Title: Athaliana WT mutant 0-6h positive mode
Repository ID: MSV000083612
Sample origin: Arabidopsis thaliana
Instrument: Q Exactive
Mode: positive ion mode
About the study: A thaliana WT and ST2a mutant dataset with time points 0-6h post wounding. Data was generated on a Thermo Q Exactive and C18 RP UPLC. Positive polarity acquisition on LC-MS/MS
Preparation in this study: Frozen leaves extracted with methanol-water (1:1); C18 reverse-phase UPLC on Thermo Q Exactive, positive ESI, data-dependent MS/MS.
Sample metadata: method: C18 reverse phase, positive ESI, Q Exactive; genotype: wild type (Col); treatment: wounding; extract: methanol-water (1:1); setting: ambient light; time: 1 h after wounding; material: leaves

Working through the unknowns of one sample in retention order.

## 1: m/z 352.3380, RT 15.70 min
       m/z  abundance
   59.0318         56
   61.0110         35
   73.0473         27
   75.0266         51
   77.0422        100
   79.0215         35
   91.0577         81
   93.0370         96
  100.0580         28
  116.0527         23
No confident match or formula.

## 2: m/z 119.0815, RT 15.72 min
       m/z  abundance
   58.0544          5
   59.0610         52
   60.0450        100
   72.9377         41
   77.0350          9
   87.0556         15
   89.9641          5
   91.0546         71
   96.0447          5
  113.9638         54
Tentative composition C4H11N2O2+. This spectrum alone may not be enough to confirm it. (p = 0.65).
Annotated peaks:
59.0610 C2H7N2+ (C2H4O2 lost)
60.0450 C2H6NO+ (C2H5NO lost)
87.0556 C3H7N2O+ (CH4O lost)

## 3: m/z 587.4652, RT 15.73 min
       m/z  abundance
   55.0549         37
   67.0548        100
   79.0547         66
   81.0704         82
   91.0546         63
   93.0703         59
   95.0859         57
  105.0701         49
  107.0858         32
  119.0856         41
Tentative composition C37H63O5+.
Annotated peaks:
55.0549 C4H7+
67.0548 C5H7+
79.0547 C6H7+
81.0704 C6H9+
91.0546 C7H7+
93.0703 C7H9+
95.0859 C7H11+
105.0701 C8H9+
107.0858 C8H11+
119.0856 C9H11+

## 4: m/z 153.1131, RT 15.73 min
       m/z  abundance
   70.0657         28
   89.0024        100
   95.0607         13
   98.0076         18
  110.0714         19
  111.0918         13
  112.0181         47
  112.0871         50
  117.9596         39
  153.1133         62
Ion formula C7H13N4+; adduct and structure open. Some main peaks are unassigned, so the spectrum may be mixed.

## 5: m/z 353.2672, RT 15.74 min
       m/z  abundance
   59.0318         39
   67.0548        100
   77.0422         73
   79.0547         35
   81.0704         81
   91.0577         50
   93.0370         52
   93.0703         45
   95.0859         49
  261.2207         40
A weak lead: MG 18:3, C21H36O4, [M+H]+. (p = 0.63).
Annotated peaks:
67.0548 C5H7+
79.0547 C6H7+
81.0704 C6H9+
93.0703 C7H9+
95.0859 C7H11+

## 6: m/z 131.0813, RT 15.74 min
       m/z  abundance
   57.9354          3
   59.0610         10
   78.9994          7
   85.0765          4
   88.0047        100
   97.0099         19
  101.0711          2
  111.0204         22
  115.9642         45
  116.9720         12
Tentative composition C5H11N2O2+. This spectrum alone may not be enough to confirm it. Some main peaks are unassigned, so the spectrum may be mixed.

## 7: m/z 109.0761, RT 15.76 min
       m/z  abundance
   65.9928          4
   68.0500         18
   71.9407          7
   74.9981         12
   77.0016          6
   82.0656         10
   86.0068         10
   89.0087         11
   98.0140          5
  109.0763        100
Ion formula C6H9N2+; adduct and structure open. Possibly formed in the source.

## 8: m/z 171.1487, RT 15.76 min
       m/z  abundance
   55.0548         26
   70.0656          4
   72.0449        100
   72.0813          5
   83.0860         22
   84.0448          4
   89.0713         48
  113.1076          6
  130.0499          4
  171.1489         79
C9H19N2O+; most likely C9H18N2O as [M+H]+. No structure assigned. (p = 0.88).
Ranked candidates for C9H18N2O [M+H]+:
3-Cyclohexyl-1,1-dimethylurea, CN(C)C(=O)NC1CCCCC1: 0.27
not listed: 0.73
Annotated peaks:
55.0548 C4H7+
72.0449 C3H6NO+ (C6H13N lost)
72.0813 C4H10N+ (C5H9NO lost)
83.0860 C6H11+ (C3H8N2O lost)
84.0448 C4H6NO+ (C5H13N lost)
89.0713 C3H9N2O+ (C6H10 lost)
113.1076 C6H13N2+ (C3H6O lost)
171.1489 precursor
